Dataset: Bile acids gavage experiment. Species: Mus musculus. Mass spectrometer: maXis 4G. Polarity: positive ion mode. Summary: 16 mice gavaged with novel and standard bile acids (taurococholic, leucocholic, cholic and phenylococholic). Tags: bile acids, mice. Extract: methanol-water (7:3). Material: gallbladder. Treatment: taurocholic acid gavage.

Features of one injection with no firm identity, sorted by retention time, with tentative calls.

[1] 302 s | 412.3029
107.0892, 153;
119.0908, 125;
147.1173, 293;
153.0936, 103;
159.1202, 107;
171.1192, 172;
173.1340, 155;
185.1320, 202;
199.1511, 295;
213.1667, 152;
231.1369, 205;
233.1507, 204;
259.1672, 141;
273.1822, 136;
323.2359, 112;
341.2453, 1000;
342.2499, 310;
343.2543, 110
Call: Best ion formula, uncertain: C23H42NO5+. Much of the strong signal is not assigned to this ion.

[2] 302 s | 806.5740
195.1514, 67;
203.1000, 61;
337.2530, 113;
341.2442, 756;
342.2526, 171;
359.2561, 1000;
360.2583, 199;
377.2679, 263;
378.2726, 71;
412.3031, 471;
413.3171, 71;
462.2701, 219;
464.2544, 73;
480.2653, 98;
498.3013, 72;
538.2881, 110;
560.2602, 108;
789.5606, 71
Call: Best ion formula, uncertain: C46H80NO10+. This ion alone may not settle the call.

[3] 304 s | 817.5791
110.0696, 76;
129.1048, 214;
226.1190, 87;
235.1237, 117;
271.1678, 101;
337.2473, 75;
341.2477, 279 "C23H33O2+";
355.2625, 1000 "C24H35O2+";
356.2721, 258 "C24H36O2+•";
359.2527, 258;
373.2724, 983 "C24H37O3+";
374.2740, 264;
389.2668, 133;
391.2836, 166 "C24H39O4+";
412.2905, 92;
463.2738, 118;
480.2812, 119;
560.2650, 131
Call: Best ion formula, uncertain: C48H81O10+.

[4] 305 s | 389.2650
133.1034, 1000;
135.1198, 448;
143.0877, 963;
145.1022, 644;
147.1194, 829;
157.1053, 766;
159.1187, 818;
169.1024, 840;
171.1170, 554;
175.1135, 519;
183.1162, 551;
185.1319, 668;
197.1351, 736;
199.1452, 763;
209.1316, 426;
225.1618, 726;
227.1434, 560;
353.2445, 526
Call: The ion is C24H37O4+. Much of the strong signal is not assigned to this ion.

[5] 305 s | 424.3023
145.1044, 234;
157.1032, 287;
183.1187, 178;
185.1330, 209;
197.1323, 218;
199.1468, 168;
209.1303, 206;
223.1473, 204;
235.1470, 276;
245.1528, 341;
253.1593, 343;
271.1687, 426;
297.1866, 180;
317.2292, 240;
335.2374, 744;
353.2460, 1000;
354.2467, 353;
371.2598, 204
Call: The ion is C24H42NO5+. A better scan would help confirm this. Much of the strong signal is not assigned to this ion.

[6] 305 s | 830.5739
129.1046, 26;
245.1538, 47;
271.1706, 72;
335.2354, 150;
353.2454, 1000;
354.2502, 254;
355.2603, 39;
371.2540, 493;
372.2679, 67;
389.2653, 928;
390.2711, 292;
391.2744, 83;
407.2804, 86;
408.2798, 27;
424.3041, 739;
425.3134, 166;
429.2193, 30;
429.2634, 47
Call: The ion is C48H80NO10+. This ion alone may not settle the call.

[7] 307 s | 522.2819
128.0225, 53;
145.1043, 56 "C8H17S+";
148.0065, 1000 "C4H6NO3S+";
149.0071, 72;
150.0046, 56;
184.0729, 46 "C10H11NNaO+";
191.1040, 45 "C10H16NaO2+";
236.0800, 38;
321.2473, 51 "C17H37O3S+";
354.1727, 39;
361.2453, 103;
385.2956, 38;
429.2603, 56 "C24H38NaO5+ (loss of C2H7NOS)";
480.1445, 40;
486.2622, 512;
487.2573, 94;
502.2613, 48;
504.2725, 133
Call: Ion C26H45NNaO6S+, likely [M+Na]+ of C26H45NO6S; structure open.
Chance of each structure for C26H45NO6S [M+Na]+: Taurodeoxycholic acid, CC(CCC(=O)NCCS(=O)(=O)O)C1CCC2C3CCC4CC(O)CCC4(C)C3CC(O)C12C: 0.28; CC(CCC(=O)NCCS(=O)(=O)O)C1CCC2C1C(C)CC1C2C(O)CC2CC(O)CCC21C: 0.06; not listed: 0.66

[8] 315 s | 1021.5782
462.2613, 225 "C27H37NNaO4+";
463.2653, 272;
464.2787, 430;
465.2793, 270;
480.2775, 221;
482.2892, 242;
498.2895, 287;
499.2891, 294;
500.3022, 922;
501.3016, 398;
516.2967, 276;
522.2844, 1000;
523.2914, 568;
1000.6056, 227;
1015.5984, 272;
1017.5924, 215;
1018.6127, 335;
1021.5901, 464 "C52H90N2NaO12S2+ (precursor)"
Call: The ion is C52H90N2NaO12S2+. A better scan would help confirm this.
